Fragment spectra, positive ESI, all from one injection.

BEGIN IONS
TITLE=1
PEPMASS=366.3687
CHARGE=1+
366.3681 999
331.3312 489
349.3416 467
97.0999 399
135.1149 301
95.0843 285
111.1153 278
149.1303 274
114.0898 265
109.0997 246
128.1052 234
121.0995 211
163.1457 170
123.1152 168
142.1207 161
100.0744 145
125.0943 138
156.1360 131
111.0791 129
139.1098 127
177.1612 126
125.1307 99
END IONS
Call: Precursor loses NH3 to 349.3416, H2O + NH3 to 331.3312. Elutes at 47.3 min.

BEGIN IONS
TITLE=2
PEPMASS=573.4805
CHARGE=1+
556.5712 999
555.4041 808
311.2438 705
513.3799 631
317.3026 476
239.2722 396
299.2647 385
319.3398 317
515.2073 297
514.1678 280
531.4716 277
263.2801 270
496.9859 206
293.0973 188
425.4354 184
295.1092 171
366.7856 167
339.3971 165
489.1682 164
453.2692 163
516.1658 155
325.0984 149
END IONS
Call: Precursor loses C2H2O to 531.4716. Elutes at 40.6 min.

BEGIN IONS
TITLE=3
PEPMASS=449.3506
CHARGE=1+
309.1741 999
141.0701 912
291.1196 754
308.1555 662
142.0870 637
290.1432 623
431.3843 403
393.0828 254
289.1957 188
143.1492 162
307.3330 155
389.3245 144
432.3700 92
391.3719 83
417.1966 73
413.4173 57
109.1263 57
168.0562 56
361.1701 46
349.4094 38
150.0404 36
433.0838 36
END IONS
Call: Small ions: 142.0870 C7H12NO2+, 141.0701 C11H9+. Elutes at 45.6 min.

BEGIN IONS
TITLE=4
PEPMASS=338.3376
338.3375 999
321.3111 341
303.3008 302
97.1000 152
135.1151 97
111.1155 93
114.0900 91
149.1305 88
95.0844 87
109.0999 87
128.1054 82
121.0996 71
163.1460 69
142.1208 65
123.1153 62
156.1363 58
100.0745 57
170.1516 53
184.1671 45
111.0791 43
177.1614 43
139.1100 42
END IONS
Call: Precursor loses NH3 to 321.3111, H2O + NH3 to 303.3008. Elutes at 39.2 min.

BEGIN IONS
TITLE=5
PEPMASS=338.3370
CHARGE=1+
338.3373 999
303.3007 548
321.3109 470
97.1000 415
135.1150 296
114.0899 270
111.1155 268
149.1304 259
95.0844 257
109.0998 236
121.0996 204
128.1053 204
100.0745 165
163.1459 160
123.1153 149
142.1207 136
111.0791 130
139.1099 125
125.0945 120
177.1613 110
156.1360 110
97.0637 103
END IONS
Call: Precursor loses NH3 to 321.3109, H2O + NH3 to 303.3007. Elutes at 38.1 min.

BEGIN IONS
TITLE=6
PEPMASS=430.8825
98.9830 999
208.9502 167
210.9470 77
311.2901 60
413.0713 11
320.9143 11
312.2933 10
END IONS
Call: Reads as inorganic or metal-containing ion. Elutes at 41.5 min.

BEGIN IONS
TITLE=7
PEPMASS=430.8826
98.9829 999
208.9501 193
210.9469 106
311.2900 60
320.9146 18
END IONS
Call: Reads as inorganic or metal-containing ion. Elutes at 39.3 min.

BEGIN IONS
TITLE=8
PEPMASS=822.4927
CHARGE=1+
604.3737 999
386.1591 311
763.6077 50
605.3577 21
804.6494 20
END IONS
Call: Best ion formula, uncertain: C42H74NNaO11P+. Another ion of the same compound would help confirm this. Elutes at 40.0 min.

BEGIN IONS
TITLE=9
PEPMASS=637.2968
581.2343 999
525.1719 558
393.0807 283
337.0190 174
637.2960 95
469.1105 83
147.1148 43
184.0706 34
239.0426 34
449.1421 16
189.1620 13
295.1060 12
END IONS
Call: Precursor loses C4H8 to 581.2343. Ranked ion formulas (unconfirmed): C34H46NaO10+ 0.14. Elutes at 41.4 min.

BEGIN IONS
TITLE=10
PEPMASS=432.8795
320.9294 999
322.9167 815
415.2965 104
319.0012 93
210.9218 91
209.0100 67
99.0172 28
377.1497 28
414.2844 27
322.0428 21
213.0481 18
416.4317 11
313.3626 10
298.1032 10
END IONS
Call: Reads as inorganic or metal-containing ion. This scan alone may not settle the call. Elutes at 40.4 min.

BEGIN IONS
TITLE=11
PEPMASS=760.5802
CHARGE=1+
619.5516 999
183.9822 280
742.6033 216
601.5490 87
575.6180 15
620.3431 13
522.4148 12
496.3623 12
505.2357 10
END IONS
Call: Best ion formula, uncertain: C42H83NO8P+. This scan alone may not settle the call. Elutes at 42.3 min.

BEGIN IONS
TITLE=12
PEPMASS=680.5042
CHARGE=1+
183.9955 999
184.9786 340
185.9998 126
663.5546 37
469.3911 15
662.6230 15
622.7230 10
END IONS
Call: Reads as inorganic or metal-containing ion. This scan alone may not settle the call. Elutes at 46.6 min.

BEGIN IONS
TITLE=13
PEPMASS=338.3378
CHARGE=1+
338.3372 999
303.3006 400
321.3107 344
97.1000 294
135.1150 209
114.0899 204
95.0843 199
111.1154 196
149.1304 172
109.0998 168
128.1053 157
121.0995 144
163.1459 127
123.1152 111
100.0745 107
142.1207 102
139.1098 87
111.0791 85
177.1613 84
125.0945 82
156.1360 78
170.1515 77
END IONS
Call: Precursor loses NH3 to 321.3107, H2O + NH3 to 303.3006. Elutes at 40.3 min.

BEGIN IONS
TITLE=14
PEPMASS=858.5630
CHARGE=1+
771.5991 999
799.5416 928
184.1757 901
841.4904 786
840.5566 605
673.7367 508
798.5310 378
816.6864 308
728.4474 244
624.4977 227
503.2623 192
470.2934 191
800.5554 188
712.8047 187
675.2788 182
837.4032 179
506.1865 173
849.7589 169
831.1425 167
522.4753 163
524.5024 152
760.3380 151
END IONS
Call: Best ion formula, uncertain: C44H81N3O11P+. Another ion of the same compound would help confirm this. Elutes at 39.9 min.

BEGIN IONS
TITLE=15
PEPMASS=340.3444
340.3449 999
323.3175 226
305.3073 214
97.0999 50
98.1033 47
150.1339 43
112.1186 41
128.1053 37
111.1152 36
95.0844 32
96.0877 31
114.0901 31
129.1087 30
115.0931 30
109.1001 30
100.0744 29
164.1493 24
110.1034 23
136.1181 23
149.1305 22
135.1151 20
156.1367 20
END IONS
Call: Precursor loses NH3 to 323.3175, H2O + NH3 to 305.3073. Elutes at 38.5 min.

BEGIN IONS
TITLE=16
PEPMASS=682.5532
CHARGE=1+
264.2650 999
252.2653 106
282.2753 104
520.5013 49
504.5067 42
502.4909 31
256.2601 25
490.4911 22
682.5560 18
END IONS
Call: Reads as inorganic or metal-containing ion. This scan alone may not settle the call. Elutes at 41.9 min.

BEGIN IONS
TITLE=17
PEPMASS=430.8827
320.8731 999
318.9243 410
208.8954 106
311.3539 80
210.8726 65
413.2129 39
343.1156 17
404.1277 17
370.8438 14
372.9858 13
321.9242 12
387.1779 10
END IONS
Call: Reads as inorganic or metal-containing ion. This scan alone may not settle the call. Elutes at 40.3 min.

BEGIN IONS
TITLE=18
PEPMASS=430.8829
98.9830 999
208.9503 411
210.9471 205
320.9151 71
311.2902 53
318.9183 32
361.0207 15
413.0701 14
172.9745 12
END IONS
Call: Reads as inorganic or metal-containing ion. Elutes at 42.6 min.

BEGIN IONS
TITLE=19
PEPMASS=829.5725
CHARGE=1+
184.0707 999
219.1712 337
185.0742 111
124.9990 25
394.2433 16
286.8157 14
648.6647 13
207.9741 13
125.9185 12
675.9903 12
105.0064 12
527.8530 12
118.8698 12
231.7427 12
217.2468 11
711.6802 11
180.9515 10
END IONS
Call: Best ion formula, uncertain: C42H83N2NaO10P+. Another ion of the same compound would help confirm this. Elutes at 46.3 min.

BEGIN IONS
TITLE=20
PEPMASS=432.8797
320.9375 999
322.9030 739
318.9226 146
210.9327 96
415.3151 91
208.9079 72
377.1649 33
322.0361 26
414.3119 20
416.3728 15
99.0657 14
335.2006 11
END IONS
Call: Reads as inorganic or metal-containing ion. This scan alone may not settle the call. Elutes at 39.4 min.

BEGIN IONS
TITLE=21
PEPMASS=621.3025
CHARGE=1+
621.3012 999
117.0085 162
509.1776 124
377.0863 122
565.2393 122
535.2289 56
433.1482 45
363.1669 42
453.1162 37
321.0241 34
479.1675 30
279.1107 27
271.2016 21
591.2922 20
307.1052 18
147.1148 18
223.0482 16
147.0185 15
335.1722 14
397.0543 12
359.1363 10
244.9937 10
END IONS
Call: Precursor loses CH2O to 591.2922, C4H8 to 565.2393. Ranked ion formulas (unconfirmed): C31H45N2O11+ 0.11. Elutes at 40.1 min.

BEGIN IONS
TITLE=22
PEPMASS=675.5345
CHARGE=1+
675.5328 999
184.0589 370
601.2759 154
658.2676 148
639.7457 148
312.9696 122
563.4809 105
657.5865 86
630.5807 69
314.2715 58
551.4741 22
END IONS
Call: Composition C43H72NaO4+; not identified further. Another ion of the same compound would help confirm this. Elutes at 47.1 min.

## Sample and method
Source: Homo sapiens
Mass spectrometer: LTQ Orbitrap Velos
Study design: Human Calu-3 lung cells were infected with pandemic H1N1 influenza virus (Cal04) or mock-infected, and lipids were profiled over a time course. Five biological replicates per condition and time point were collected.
Sample: extract: MPLEx chloroform/methanol, organic phase (lipids); treatment: pandemic H1N1 influenza virus (Cal04); material: cultured lung cells, lipid extract; strain: Calu-3; method: lipidomics LC-MS/MS, positive mode, C18 column, LTQ Orbitrap Velos; time: 7 h
Dataset: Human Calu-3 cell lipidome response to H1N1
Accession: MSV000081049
